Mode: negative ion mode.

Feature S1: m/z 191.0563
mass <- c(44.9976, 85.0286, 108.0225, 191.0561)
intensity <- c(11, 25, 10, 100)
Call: Tentative composition C7H11O6-. This ion alone may not settle the call. Collision energy 50.
Peaks:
191.0561 = C7H11O6- (precursor)
108.0225 = C6H4O2-•
85.0286 = C4H5O2-
44.9976 = CHO2-

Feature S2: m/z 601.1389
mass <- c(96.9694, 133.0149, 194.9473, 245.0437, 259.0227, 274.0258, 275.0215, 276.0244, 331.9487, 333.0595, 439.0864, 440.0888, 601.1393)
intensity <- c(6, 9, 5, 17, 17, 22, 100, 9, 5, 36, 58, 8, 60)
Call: Precursor loses C6H10O5 to 439.0864. Ranked ion formulas (unconfirmed): C19H30N4O16P-, score 0.14.

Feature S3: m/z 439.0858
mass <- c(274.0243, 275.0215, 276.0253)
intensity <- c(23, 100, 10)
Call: Ion formula C12H24O15P-; adduct and structure open. A better scan would help confirm this. Much of the strong signal is not assigned to this ion.

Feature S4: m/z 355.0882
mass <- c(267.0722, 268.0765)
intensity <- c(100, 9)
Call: Tentative composition C12H19O12-.
Peaks:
267.0722 = C9H15O9- loss of C3H4O3

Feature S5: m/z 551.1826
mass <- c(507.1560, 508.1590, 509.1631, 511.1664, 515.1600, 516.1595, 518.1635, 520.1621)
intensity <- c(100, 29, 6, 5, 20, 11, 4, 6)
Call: Tentative composition C19H35O18-. This ion alone may not settle the call.
Peaks:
507.1560 = C17H31O17- loss of C2H4O

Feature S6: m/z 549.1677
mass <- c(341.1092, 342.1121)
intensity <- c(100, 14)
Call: Tentative composition C19H33O18-.
Peaks:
341.1092 = C12H21O11-

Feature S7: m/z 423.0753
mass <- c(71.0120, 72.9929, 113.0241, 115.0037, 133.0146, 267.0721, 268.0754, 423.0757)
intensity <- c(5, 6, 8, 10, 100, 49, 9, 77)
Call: Likely formula C12H20O12 ([M-H+HCOONa]-, ion C13H20NaO14-). This ion alone may not settle the call. Collision energy 50.
Peaks:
423.0757 = C13H20NaO14- (precursor)
267.0721 = C9H15O9-
133.0146 = C4H5O5-
115.0037 = C4H3O4-
113.0241 = C5H5O3-
72.9929 = C2HO3-
71.0120 = CH4NaO2-

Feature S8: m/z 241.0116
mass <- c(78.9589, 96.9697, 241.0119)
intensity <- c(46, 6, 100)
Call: Likely formula C6H11O8P ([M-H]-, ion C6H10O8P-). Collision energy 50.
Peaks:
241.0119 = C6H10O8P- (precursor)
96.9697 = H2O4P-
78.9589 = O3P-
Structure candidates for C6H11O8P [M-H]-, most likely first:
41% Inositol cyclic phosphate, O=P1(O)OC2C(O)C(O)C(O)C(O)C2O1
4% O=C1COP(=O)(O)OCC(O)C(O)C1O
3% O=P1(O)OC2OC(C(O)CO)C(O)C2O1
52% other

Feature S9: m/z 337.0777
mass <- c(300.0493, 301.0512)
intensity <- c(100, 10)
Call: [M-H]- of C12H18O11; probably ascorbyl glucoside, O=C1OC(C(O)CO)C(O)=C1OC1OC(CO)C(O)C(O)C1O or a near isomer. A better scan would help confirm this.
Peaks:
300.0493 = C12H12O9-•
Structure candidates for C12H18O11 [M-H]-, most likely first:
46% ascorbyl glucoside, O=C1OC(C(O)CO)C(O)=C1OC1OC(CO)C(O)C(O)C1O
15% O=C1OC(C(O)CO)C(O)=C1OC1C(CO)OC(O)C(O)C1O
7% O=C1OC(C(O)CO)C(O)=C1OC1(CO)OCC(O)C(O)C1O
5% O=C1OC(C(O)CO)C(=O)C1OCC1OC(O)C(O)C(O)C1O
27% other

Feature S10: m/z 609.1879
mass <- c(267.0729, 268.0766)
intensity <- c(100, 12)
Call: Ranked ion formulas (unconfirmed): C34H29N2O9-, score 0.34. Collision energy 50.

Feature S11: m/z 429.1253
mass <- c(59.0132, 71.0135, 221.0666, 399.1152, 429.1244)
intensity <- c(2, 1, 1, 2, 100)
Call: Tentative composition C15H25O14-. Collision energy 50.
Peaks:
429.1244 = C15H25O14- (precursor)
399.1152 = C14H23O13- loss of CH2O
221.0666 = C8H13O7-
71.0135 = C3H3O2-
59.0132 = C2H3O2-

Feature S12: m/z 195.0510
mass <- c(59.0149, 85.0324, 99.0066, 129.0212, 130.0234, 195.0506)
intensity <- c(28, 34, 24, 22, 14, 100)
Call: Ion formula C6H11O7-; adduct and structure open. Collision energy 50.

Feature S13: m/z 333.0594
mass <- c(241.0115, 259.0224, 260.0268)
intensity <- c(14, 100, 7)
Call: Tentative composition C9H18O11P-.
Peaks:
259.0224 = C6H12O9P- loss of C3H6O2
241.0115 = C6H10O8P- loss of C3H8O3

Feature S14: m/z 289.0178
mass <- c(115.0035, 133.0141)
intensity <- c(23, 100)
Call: Tentative composition C10H9O10-. Collision energy 50.
Peaks:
133.0141 = C4H5O5-
115.0035 = C4H3O4-
Structure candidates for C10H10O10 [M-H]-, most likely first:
10% O=CCC1(O)CC(=O)OC(C(=O)O)CC(=O)OOC1=O
4% 1,4,7,10,13-pentaoxacyclopentadecane-2,5,8,11,14-pentone, O=C1COC(=O)COC(=O)COC(=O)COC(=O)CO1
86% other

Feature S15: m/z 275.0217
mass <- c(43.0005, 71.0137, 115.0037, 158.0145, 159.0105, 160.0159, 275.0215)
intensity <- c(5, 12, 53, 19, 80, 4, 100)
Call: Low-mass fragments fit 115.0037 C4H3O4-, 71.0137 C3H3O2-. Collision energy 50.

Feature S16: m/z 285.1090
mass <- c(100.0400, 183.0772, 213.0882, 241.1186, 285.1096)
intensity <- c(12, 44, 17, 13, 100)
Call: Likely formula C12H18N2O6 ([M-H]-, ion C12H17N2O6-). Collision energy 50.
Peaks:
285.1096 = C12H17N2O6- (precursor)
241.1186 = C11H17N2O4- loss of CO2
213.0882 = C9H13N2O4- loss of C3H4O2
183.0772 = C8H11N2O3-
100.0400 = C4H6NO2-
Structure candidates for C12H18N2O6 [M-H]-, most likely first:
14% CCC(O)(NC(=O)C1(N)CCC2C(C(=O)O)C21)C(=O)O
86% other

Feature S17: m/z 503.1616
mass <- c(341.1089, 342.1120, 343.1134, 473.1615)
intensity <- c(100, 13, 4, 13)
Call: Likely formula C18H32O16 ([M-H]-, ion C18H31O16-).
Peaks:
341.1089 = C12H21O11-
Structure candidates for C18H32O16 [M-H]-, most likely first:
30% Melezitose, OCC1OC(OC2C(O)C(CO)OC2(CO)OC2OC(CO)C(O)C(O)C2O)C(O)C(O)C1O
70% other

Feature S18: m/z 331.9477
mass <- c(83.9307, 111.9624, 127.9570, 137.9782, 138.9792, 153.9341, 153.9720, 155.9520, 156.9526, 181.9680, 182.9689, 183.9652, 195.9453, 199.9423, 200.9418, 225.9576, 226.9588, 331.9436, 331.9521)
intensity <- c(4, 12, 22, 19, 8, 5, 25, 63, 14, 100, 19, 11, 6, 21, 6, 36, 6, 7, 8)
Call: Reads as inorganic or metal-containing ion. Collision energy 50.

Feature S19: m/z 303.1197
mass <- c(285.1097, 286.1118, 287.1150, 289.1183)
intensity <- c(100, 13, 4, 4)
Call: Likely formula C12H20N2O7 ([M-H]-, ion C12H19N2O7-). Class: Carboxylic acids and derivatives.
Peaks:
285.1097 = C12H17N2O6- loss of H2O
Structure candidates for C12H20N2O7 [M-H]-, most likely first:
14% dysiherbaine, CNC1C(O)COC2CC(CC(N)C(=O)O)(C(=O)O)OC21
86% other

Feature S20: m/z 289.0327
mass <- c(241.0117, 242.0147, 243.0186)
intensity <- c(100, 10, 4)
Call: Tentative composition C7H14O10P-.
Peaks:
241.0117 = C6H10O8P- loss of CH4O2
Structure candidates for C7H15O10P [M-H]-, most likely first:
11% glycero-manno-heptose 7-phosphate, O=P(O)(O)OCC(O)C1OC(O)C(O)C(O)C1O
89% other

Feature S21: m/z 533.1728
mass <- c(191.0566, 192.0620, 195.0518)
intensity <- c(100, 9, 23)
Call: Tentative composition C19H33O17-. A better scan would help confirm this.
Peaks:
195.0518 = C6H11O7-
191.0566 = C7H11O6-

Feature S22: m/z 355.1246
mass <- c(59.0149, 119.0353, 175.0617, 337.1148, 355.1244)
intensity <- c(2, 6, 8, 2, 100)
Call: Likely formula C13H24O11 ([M-H]-, ion C13H23O11-). Collision energy 50.
Peaks:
355.1244 = C13H23O11- (precursor)
337.1148 = C13H21O10- loss of H2O
175.0617 = C7H11O5-
119.0353 = C4H7O4-
Structure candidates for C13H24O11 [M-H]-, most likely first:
25% CC1(OC2OC(CO)C(O)C(O)C2O)OC(CO)C(O)C(O)C1O
7% 4-O-Methylgalactinol, COC1C(O)C(O)C(O)C(O)C1OC1OC(CO)C(O)C(O)C1O
6% COC1C(CO)OC(O)C(OC2OC(CO)C(O)C(O)C2O)C1O
5% OCCC1OC(OC2OC(CO)C(O)C(O)C2O)C(O)C(O)C1O
57% other
